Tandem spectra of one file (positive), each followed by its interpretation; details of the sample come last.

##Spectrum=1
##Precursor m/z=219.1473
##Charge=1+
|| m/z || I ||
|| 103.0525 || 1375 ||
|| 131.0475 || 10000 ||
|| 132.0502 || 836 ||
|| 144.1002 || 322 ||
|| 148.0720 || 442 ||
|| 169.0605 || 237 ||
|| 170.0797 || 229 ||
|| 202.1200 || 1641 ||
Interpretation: Losses from the precursor: NH3 to 202.1200. By mass alone: 131.0475 C9H7O+. Eluted at 3.8 min. Energy setting: 15.

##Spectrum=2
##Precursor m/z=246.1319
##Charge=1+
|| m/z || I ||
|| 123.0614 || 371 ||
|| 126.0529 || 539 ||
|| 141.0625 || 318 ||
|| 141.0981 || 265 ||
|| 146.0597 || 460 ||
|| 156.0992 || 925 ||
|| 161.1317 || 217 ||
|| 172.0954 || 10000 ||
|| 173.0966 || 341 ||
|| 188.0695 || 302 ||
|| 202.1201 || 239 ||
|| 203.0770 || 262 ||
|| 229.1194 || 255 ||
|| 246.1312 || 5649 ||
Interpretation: By mass alone: 172.0954 C8H14NO3+. Ranked ion formulas (unconfirmed): C11H20NO5+, score 0.19. Eluted at 3.8 min. Energy setting: 17.

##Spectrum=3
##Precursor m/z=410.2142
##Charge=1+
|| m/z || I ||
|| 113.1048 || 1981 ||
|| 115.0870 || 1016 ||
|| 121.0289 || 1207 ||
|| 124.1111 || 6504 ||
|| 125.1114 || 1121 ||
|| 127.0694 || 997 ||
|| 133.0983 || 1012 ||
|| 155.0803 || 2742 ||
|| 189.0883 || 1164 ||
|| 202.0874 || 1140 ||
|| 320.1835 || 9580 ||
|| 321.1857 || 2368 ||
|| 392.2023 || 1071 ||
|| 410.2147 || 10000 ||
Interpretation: Losses from the precursor: H2O to 392.2023. By mass alone: 155.0803 C7H11N2O2+, 124.1111 C8H14N+. Eluted at 3.9 min. Energy setting: 30.

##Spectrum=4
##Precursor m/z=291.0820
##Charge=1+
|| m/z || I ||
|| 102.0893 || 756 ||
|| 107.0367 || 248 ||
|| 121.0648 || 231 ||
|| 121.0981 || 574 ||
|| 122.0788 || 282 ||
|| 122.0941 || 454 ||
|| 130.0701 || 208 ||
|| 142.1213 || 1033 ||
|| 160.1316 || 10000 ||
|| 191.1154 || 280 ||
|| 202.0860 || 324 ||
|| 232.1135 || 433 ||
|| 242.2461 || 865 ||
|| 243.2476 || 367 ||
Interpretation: By mass alone: 142.1213 C8H16NO+. Eluted at 3.9 min. Energy setting: 21.

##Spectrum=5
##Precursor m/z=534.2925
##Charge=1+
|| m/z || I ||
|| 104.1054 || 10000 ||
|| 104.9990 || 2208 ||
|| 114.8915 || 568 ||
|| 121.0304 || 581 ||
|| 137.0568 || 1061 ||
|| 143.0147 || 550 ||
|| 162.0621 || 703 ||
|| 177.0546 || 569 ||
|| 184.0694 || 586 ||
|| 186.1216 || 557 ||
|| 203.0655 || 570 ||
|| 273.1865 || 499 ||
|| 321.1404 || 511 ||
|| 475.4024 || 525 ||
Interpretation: A weak lead: LPC 16:0, C24H50NO7P, [M+K]+. Another ion of the same compound would help confirm this. (p = 0.60). Eluted at 4.0 min. Energy setting: 40.
Assigned peaks: 104.1054 = C5H14NO+

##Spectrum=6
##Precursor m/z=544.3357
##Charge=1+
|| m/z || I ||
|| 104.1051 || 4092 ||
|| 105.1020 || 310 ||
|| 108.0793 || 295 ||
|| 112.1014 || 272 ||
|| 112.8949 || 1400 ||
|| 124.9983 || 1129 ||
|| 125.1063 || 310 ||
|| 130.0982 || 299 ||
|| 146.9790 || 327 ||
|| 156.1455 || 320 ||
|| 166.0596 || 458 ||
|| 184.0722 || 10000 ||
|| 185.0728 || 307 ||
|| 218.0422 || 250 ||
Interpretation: Probably LPC 20:4, C28H50NO7P, as [M+H]+. This scan alone may not settle the call. (p = 0.74). Eluted at 4.1 min. Energy setting: 41.
Assigned peaks: 104.1051 = C5H14NO+; 124.9983 = C2H6O4P+; 184.0722 = C5H15NO4P+

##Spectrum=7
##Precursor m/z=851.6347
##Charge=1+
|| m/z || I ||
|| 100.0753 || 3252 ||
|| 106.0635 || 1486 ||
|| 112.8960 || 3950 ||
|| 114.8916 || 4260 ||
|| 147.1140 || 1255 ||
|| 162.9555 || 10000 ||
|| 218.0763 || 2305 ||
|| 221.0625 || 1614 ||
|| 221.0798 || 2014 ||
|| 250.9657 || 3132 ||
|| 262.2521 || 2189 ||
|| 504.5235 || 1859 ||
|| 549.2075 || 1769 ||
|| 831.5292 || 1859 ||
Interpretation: Best ion formula, uncertain: C47H93KN2O6P+. Another ion of the same compound would help confirm this. Eluted at 4.1 min. Energy setting: 66.

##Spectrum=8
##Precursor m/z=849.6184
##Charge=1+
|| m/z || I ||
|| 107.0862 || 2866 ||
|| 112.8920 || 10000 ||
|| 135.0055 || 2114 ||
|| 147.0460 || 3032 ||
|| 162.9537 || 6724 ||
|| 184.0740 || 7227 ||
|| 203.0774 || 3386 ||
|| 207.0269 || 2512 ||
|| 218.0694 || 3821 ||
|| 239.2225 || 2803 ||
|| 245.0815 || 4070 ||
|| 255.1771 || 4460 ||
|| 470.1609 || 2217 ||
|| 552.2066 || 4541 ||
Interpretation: Best ion formula, uncertain: C47H91KN2O6P+. Another ion of the same compound would help confirm this. Eluted at 4.1 min. Energy setting: 66.

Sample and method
Source: Homo sapiens
MS platform: Agilent 6550 QTOF
Material: follicular fluid
Method: HILIC positive mode
Clinical group: unexplained infertility
Run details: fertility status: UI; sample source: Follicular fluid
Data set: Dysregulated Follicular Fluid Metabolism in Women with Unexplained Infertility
